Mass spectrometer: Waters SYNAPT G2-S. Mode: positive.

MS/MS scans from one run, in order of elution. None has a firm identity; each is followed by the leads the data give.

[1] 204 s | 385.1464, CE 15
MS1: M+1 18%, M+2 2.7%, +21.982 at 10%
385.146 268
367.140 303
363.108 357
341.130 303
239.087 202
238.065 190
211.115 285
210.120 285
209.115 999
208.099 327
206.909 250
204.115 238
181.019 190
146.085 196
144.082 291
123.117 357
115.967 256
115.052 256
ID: The ion is C16H26NaO9+. A better scan would help confirm this. Some main peaks are unassigned, so the spectrum may be mixed.

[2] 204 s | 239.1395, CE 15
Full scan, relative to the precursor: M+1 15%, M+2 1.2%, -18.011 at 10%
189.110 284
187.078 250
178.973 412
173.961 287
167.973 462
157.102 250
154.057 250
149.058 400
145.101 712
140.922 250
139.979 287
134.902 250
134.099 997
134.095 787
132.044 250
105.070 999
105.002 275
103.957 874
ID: The ion is C12H19N2O3+. A better scan would help confirm this. Some main peaks are unassigned, so the spectrum may be mixed.

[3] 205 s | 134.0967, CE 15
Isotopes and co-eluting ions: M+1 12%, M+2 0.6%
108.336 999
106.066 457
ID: The ion is C9H12N+. A better scan would help confirm this. Some main peaks are unassigned, so the spectrum may be mixed.

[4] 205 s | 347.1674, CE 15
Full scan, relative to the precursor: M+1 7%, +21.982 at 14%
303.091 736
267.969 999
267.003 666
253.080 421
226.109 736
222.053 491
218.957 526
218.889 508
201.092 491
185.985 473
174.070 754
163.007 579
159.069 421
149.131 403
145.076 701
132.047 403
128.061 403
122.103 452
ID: Tentative composition C16H27O8+. Another ion of the same compound would help confirm this. Some main peaks are unassigned, so the spectrum may be mixed.

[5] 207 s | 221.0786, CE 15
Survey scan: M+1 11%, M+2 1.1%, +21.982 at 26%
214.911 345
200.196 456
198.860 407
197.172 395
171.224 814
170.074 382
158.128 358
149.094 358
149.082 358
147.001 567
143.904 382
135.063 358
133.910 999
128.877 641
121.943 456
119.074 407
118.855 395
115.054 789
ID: Tentative composition C12H13O4+. Another ion of the same compound would help confirm this. Some main peaks are unassigned, so the spectrum may be mixed.

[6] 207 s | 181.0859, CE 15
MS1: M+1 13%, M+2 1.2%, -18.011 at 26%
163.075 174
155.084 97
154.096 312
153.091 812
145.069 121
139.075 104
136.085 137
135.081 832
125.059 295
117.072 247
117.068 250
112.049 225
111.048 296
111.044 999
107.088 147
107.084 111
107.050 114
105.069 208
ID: Likely formula C10H12O3 ([M+H]+, ion C10H13O3+). Estimated probability 0.87.
Peak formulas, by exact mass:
- 163.075: C10H11O2+
- 153.091: C9H13O2+
- 139.075: C8H11O2+
- 135.081: C9H11O+
- 125.059: C7H9O2+
- 111.044: C6H7O2+
- 107.050: C7H7O+
- 105.069: C8H9+

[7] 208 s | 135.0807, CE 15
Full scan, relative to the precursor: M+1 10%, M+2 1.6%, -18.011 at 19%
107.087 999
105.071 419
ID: Likely formula C9H10O ([M+H]+, ion C9H11O+). Estimated probability 0.71.
Chance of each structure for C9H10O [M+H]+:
- 2,4-Dimethylbenzaldehyde, Cc1ccc(C=O)c(C)c1 8%
- 3,4-Dimethylbenzaldehyde, Cc1ccc(C=O)cc1C 8%
- 3,5-Dimethylbenzaldehyde, Cc1cc(C)cc(C=O)c1 4%
- something else 80%
Peak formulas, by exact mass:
- 107.087: C8H11+
- 105.071: C8H9+

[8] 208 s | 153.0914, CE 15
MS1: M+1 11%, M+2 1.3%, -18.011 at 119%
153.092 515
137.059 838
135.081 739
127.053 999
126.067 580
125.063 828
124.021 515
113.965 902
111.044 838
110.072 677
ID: The ion is C9H13O2+. Estimated probability 0.97.
Chance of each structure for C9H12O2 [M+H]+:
- 2-Pentanoylfuran, CCCCC(=O)c1ccco1 13%
- 1-(4-Methoxyphenyl)ethanol, COc1ccc(C(C)O)cc1 5%
- something else 82%
Peak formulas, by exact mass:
- 153.092: C9H13O2+ (precursor)
- 137.059: C8H9O2+
- 135.081: C9H11O+
- 111.044: C6H7O2+

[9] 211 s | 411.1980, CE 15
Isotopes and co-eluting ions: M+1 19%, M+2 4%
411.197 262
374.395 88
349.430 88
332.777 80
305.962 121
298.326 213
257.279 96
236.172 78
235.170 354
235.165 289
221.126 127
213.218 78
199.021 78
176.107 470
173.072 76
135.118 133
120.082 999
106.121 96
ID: Mass differences fit C6H8O6 to 235.165. Fragments with one fitting formula: 120.082 C8H10N+. Ranked ion formulas (unconfirmed): C16H31N2O10+ (score 0.09, explains 52%). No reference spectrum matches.

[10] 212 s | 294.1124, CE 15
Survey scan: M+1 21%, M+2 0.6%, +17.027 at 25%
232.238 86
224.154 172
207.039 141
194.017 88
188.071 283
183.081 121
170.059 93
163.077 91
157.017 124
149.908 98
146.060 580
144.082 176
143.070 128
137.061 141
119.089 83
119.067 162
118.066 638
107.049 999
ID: Tentative composition C18H16NO3+. Estimated probability 0.52.
Peak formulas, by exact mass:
- 188.071: C11H10NO2+
- 183.081: C13H11O+
- 146.060: C9H8NO+
- 144.082: C10H10N+
- 137.061: C8H9O2+
- 118.066: C8H8N+
- 107.049: C7H7O+

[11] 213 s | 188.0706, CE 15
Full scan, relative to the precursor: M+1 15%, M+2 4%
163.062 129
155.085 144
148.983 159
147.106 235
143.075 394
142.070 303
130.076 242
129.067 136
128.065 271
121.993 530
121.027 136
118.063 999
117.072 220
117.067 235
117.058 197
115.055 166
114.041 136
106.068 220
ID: The ion is C11H10NO2+. Some main peaks are unassigned, so the spectrum may be mixed.

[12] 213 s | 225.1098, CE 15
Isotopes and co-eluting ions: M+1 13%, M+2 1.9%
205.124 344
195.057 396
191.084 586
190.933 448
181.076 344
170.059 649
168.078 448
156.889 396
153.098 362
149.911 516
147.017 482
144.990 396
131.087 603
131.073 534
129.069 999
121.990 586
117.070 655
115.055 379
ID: No confident formula. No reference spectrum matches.

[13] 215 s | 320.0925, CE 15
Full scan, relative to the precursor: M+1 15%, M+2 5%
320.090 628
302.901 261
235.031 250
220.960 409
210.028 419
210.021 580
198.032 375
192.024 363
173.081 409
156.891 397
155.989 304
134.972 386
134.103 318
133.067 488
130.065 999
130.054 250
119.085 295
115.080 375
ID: No confident formula. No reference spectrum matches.

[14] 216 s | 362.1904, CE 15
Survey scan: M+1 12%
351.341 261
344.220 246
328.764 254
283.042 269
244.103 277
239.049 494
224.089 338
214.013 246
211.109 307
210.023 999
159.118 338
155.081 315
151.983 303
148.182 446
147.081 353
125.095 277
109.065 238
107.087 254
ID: Fragments with one fitting formula: 159.118 C12H15+, 107.087 C8H11+. No confident formula. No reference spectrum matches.

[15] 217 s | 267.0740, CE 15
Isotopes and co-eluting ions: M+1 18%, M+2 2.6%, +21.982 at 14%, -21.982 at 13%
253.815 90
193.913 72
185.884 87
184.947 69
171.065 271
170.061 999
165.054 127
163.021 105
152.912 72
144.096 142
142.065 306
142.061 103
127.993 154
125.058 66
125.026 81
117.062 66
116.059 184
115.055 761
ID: Tentative composition C13H12N2NaO3+. A better scan would help confirm this. Estimated probability 0.76.
Chance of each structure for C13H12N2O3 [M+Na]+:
- 2-[3-(1H-indol-2-yl)prop-2-enoylamino]acetic acid, O=C(O)CNC(=O)C=Cc1cc2ccccc2[nH]1 11%
- Indolyl-3-acryloylglycine, O=C(O)CNC(=O)C=Cc1c[nH]c2ccccc12 4%
- something else 85%
Peak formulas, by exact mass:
- 170.061: C11H8NO+
- 165.054: C9H9O3+
- 142.065: C10H8N+
- 115.055: C9H7+

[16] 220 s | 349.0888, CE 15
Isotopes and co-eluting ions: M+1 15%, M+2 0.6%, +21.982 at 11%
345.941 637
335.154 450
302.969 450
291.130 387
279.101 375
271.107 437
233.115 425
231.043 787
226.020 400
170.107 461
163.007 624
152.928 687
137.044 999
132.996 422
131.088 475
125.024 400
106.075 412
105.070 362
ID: Fragments with one fitting formula: 105.070 C8H9+. No confident formula. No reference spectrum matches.

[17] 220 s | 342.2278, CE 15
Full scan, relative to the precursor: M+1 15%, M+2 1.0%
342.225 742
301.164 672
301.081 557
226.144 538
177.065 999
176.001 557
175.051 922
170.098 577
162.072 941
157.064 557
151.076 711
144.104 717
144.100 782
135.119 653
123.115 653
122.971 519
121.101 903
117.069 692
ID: The ion is C18H32NO5+. A better scan would help confirm this. Some main peaks are unassigned, so the spectrum may be mixed.

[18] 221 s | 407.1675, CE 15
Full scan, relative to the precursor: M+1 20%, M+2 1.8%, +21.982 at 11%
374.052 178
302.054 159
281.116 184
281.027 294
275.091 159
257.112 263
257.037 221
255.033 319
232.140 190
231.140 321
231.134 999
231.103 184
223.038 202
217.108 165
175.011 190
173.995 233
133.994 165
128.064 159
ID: Tentative composition C19H28NaO8+.

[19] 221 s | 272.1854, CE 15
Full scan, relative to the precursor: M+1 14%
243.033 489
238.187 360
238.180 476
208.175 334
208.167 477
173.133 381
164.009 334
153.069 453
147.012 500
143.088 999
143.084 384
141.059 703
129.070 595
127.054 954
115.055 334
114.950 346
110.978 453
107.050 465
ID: No confident formula. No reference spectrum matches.

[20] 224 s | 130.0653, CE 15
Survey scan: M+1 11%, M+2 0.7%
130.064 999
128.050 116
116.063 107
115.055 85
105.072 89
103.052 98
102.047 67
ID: The ion is C9H8N+.

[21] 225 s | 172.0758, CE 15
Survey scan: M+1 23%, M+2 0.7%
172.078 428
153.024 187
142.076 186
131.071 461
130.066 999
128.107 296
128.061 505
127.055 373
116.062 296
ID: Likely formula C11H9NO ([M+H]+, ion C11H10NO+). A better scan would help confirm this. Estimated probability 0.73.
Peak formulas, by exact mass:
- 130.066: C9H8N+
- 127.055: C10H7+

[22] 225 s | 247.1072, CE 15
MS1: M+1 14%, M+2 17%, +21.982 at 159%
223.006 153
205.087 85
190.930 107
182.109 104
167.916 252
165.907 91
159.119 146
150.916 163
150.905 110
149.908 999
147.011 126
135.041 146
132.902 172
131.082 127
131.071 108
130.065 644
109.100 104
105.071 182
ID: Tentative composition C13H15N2O3+. A better scan would help confirm this. Some main peaks are unassigned, so the spectrum may be mixed.

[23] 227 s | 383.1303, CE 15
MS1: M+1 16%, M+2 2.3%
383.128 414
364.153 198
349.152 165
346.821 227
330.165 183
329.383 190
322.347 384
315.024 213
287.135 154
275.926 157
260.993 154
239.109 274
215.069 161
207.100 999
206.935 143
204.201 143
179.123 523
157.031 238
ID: Tentative composition C16H24NaO9+. A better scan would help confirm this. Some main peaks are unassigned, so the spectrum may be mixed.

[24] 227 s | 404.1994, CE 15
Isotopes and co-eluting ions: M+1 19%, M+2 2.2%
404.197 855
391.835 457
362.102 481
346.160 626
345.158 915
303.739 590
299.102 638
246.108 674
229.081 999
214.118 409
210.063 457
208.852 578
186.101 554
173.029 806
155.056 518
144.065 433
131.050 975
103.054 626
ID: Fragments with one fitting formula: 144.065 C6H10NO3+. No confident formula. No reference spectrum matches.

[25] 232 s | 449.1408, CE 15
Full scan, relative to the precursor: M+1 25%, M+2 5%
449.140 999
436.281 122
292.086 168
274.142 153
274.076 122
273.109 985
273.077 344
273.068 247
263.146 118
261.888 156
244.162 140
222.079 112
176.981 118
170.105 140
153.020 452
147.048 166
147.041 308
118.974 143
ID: Likely formula C20H26O10 ([M+Na]+, ion C20H26NaO10+). A better scan would help confirm this. Estimated probability 0.74.
Peak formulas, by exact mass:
- 449.140: C20H26NaO10+ (precursor)
- 273.109: C14H18NaO4+
- 273.077: C15H13O5+
- 147.041: C7H8NaO2+
- 118.974: C4NaO3+
